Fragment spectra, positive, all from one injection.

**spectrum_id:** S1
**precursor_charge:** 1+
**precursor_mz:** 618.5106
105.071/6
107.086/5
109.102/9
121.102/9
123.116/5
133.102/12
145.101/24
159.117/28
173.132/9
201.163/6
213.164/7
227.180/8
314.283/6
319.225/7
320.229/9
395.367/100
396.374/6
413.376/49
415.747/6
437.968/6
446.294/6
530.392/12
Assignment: By mass alone: 173.132 C13H17+, 159.117 C12H15+, 145.101 C11H13+, 133.102 C10H13+, 123.116 C9H15+, 107.086 C8H11+. No confident formula. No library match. RT 8.3 min.

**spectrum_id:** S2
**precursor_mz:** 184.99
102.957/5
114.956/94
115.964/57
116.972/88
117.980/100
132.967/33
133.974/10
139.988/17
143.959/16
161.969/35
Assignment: Reads as inorganic or metal-containing ion. Estimated probability 0.80. RT 8.3 min.

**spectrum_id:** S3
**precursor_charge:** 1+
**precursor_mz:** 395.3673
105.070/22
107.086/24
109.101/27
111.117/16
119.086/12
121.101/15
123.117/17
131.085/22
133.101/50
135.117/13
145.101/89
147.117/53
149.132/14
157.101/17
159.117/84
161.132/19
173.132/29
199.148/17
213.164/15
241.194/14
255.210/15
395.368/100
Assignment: By mass alone: 173.132 C13H17+, 161.132 C12H17+, 159.117 C12H15+, 157.101 C12H13+, 149.132 C11H17+, 147.117 C11H15+, 145.101 C11H13+, 135.117 C10H15+, 133.101 C10H13+, 131.085 C10H11+, 123.117 C9H15+, 119.086 C9H11+, 111.117 C8H15+, 109.101 C8H13+, 107.086 C8H11+, 105.070 C8H9+. No confident formula. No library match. RT 8.4 min.

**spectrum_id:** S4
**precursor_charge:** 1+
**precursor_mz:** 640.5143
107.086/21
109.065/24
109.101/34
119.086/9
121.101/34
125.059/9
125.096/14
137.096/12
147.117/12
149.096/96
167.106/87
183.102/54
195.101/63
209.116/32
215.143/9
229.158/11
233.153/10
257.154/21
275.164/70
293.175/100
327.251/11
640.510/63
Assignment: By mass alone: 149.096 C10H13O+, 147.117 C11H15+, 137.096 C9H13O+, 125.096 C8H13O+, 125.059 C7H9O2+, 119.086 C9H11+, 109.101 C8H13+, 109.065 C7H9O+, 107.086 C8H11+. No confident formula. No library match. RT 8.4 min.

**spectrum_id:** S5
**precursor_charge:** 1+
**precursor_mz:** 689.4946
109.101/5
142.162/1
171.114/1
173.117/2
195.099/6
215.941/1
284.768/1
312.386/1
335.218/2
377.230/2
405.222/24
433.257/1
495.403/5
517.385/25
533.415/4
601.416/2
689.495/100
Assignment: By mass alone: 173.117 C9H17O3+, 109.101 C8H13+. No confident formula. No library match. RT 8.4 min.

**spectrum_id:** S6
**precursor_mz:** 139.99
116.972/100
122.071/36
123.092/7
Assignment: No confident formula. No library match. RT 8.4 min.

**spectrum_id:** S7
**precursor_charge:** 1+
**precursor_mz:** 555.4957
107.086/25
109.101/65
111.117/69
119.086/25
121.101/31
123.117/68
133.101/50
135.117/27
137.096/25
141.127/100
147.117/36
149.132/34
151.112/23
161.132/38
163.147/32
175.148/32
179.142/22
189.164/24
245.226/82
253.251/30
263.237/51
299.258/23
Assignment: By mass alone: 161.132 C12H17+, 151.112 C10H15O+, 149.132 C11H17+, 147.117 C11H15+, 141.127 C9H17O+, 137.096 C9H13O+, 135.117 C10H15+, 133.101 C10H13+, 123.117 C9H15+, 119.086 C9H11+, 111.117 C8H15+, 109.101 C8H13+, 107.086 C8H11+. No confident formula. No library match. RT 8.5 min.

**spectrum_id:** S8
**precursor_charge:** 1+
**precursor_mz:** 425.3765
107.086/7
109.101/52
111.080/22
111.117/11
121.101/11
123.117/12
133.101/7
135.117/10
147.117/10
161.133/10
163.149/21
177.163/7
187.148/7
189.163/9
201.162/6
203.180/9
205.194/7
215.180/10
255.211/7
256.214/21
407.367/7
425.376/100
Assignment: By mass alone: 161.133 C12H17+, 147.117 C11H15+, 135.117 C10H15+, 133.101 C10H13+, 123.117 C9H15+, 111.117 C8H15+, 111.080 C7H11O+, 109.101 C8H13+, 107.086 C8H11+. No confident formula. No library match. RT 8.5 min.

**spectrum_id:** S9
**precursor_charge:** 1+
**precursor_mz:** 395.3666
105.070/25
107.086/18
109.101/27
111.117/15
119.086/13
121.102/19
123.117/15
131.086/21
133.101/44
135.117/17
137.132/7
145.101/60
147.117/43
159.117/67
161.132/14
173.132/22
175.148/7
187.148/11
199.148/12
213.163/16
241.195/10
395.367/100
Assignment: By mass alone: 173.132 C13H17+, 161.132 C12H17+, 159.117 C12H15+, 147.117 C11H15+, 145.101 C11H13+, 137.132 C10H17+, 135.117 C10H15+, 133.101 C10H13+, 131.086 C10H11+, 123.117 C9H15+, 119.086 C9H11+, 111.117 C8H15+, 109.101 C8H13+, 107.086 C8H11+, 105.070 C8H9+. No confident formula. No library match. RT 8.5 min.

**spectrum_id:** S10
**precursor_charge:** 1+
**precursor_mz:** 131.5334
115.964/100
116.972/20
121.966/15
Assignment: Reads as inorganic or metal-containing ion. Estimated probability 0.80. RT 8.6 min.

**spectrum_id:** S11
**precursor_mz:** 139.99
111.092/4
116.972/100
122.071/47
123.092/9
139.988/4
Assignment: No confident formula. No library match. RT 8.6 min.

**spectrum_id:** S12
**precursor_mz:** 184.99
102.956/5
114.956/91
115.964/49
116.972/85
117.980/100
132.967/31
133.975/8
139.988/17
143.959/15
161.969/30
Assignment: Reads as inorganic or metal-containing ion. Estimated probability 0.80. RT 8.6 min.

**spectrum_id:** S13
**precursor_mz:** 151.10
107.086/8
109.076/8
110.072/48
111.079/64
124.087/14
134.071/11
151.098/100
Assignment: By mass alone: 110.072 C5H8N3+, 107.086 C8H11+. Commonly read as 110.072 (histidine immonium), though other structures fit. No confident formula. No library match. RT 8.6 min.

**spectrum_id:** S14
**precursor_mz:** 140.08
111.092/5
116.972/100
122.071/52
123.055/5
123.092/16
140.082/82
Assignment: By mass alone: 122.071 C6H8N3+. No confident formula. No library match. RT 8.6 min.

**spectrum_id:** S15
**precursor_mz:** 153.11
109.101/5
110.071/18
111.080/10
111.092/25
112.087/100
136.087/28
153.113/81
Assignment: No confident formula. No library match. RT 8.6 min.

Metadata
The study covers: Homo sapiens, Felis catus
MS platform: qExactive
Extract: 70% methanol swab extract
Method: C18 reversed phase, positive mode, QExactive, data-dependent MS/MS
Dataset: Fermentation Festival Samples GNPS
